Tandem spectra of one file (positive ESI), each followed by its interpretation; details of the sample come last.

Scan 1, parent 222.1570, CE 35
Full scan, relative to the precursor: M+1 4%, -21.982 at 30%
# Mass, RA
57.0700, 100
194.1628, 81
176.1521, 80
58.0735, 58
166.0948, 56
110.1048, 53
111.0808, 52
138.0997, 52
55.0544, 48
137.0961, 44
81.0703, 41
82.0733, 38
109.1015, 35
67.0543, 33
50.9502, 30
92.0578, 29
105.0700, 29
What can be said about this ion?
Composition C14H21O2+; not identified further. What was isolated is the M+1 isotope of that ion. RT 0.2 min.

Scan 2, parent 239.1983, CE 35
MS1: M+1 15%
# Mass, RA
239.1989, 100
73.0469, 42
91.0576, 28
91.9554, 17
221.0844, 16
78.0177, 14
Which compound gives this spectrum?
Reads as siloxane background ion. RT 0.2 min.

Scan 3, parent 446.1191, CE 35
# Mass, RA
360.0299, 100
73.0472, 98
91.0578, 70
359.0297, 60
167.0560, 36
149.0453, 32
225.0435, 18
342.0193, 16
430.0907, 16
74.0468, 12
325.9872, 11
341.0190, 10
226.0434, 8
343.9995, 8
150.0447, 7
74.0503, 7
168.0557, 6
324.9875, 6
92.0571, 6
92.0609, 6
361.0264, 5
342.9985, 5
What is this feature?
Reads as siloxane background ion. RT 0.2 min.

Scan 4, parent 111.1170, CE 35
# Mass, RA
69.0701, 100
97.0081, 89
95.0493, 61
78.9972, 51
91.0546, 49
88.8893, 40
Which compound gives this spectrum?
Composition C8H15+; not identified further. Much of the strong signal is not assigned to this ion. The spectrum may be mixed. RT 0.2 min.

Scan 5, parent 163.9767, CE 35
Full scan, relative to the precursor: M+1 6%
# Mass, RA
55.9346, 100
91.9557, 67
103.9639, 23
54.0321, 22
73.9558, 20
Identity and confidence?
Reads as inorganic or metal-containing ion. RT 0.2 min.

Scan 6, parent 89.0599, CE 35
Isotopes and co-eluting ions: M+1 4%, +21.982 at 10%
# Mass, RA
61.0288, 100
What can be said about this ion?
Likely formula C4H8O2 ([M+H]+, ion C4H9O2+). RT 0.2 min.
Ranked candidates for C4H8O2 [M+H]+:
- 0.36 Ethyl acetate, CCOC(C)=O
- 0.07 Isopropyl formate, CC(C)OC=O
- 0.04 1,3-Dioxane, C1COCOC1
- 0.53 none of these
Peak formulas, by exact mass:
- 61.0288 C2H5O2+ (loss of C2H4)

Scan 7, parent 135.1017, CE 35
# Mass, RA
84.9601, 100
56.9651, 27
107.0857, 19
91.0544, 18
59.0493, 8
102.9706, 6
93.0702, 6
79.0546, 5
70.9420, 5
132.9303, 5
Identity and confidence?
Ion formula probably C6H15O3+. Much of the strong signal is not assigned to this ion. The spectrum may be mixed. RT 0.2 min.

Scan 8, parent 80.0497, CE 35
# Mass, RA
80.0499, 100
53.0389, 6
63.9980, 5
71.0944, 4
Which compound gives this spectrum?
Ion formula probably C5H6N+. RT 0.2 min.

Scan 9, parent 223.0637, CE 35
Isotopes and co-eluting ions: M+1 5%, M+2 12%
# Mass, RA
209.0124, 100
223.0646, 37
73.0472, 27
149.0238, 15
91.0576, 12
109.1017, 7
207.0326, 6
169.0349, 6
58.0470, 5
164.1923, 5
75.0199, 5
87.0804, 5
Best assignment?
Reads as metal adduct ion. RT 0.2 min.

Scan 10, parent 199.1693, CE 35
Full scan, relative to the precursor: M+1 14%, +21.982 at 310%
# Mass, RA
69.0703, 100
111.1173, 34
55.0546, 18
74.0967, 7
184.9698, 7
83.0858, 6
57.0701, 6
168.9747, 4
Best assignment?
Likely formula C12H22O2 ([M+H]+, ion C12H23O2+). RT 0.2 min.
Peak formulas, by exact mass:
- 111.1173 C8H15+ (loss of C4H8O2)
- 83.0858 C6H11+ (loss of C6H12O2)
- 69.0703 C5H9+ (loss of C7H14O2)
- 57.0701 C4H9+ (loss of C8H14O2)
- 55.0546 C4H7+ (loss of C8H16O2)

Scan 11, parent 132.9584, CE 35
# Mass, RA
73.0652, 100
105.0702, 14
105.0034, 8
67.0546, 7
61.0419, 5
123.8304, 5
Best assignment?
Not annotated. The spectrum may be mixed. RT 0.2 min.

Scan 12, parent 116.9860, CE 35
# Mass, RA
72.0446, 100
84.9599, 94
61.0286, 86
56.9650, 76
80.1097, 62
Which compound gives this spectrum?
Reads as inorganic or metal-containing ion. This scan alone may not settle the call. The spectrum may be mixed. RT 0.2 min.

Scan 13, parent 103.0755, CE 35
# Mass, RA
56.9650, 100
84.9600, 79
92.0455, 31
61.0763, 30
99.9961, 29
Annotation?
Composition C5H11O2+; not identified further. This scan alone may not settle the call. Much of the strong signal is not assigned to this ion. The spectrum may be mixed. RT 0.2 min.

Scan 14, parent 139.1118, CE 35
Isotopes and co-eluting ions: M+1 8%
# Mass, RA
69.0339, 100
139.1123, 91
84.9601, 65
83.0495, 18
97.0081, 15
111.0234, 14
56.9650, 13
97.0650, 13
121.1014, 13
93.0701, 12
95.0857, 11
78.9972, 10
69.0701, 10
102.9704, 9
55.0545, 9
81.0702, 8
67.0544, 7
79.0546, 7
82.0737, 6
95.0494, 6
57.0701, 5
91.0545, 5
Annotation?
Likely formula C9H14O ([M+H]+, ion C9H15O+). RT 0.2 min.
Ranked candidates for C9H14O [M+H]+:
- 0.49 Isophorone, CC1=CC(=O)CC(C)(C)C1
- 0.09 3,4,5-trimethylcyclohex-2-en-1-one, CC1=CC(=O)CC(C)C1C
- 0.05 3,5-dimethylcyclohept-2-en-1-one, CC1=CC(=O)CCC(C)C1
- 0.05 5-ethyl-3-methylcyclohex-2-en-1-one, CCC1CC(=O)C=C(C)C1
- 0.32 none of these
Peak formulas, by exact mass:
- 139.1123 precursor
- 121.1014 C9H13+ (loss of H2O)
- 97.0650 C6H9O+ (loss of C3H6)
- 95.0857 C7H11+ (loss of C2H4O)
- 95.0494 C6H7O+ (loss of C3H8)
- 93.0701 C7H9+ (loss of C2H6O)
- 91.0545 C7H7+ (loss of C2H8O)
- 83.0495 C5H7O+ (loss of C4H8)
- 81.0702 C6H9+ (loss of C3H6O)
- 79.0546 C6H7+ (loss of C3H8O)
- 69.0701 C5H9+ (loss of C4H6O)
- 69.0339 C4H5O+ (loss of C5H10)
- 67.0544 C5H7+ (loss of C4H8O)
- 57.0701 C4H9+ (loss of C5H6O)
- 55.0545 C4H7+ (loss of C5H8O)

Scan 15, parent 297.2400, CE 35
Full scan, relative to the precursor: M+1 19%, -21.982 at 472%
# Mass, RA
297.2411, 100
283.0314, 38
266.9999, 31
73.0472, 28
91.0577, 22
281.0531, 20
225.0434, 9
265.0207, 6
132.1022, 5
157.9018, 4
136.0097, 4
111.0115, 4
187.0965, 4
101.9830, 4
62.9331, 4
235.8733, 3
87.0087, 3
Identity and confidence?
Composition C16H34NaO3+; not identified further. Another ion of the same compound would help confirm this. Much of the strong signal is not assigned to this ion. RT 0.2 min.

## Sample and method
Organism: Vibrio cholerae
Instrument: Thermo Fusion Orbitrap
Run details: strain: N16961 background; method: rp pos; material: bacterial cells; sample source: Bacterial origin; factor: mutanat
Project: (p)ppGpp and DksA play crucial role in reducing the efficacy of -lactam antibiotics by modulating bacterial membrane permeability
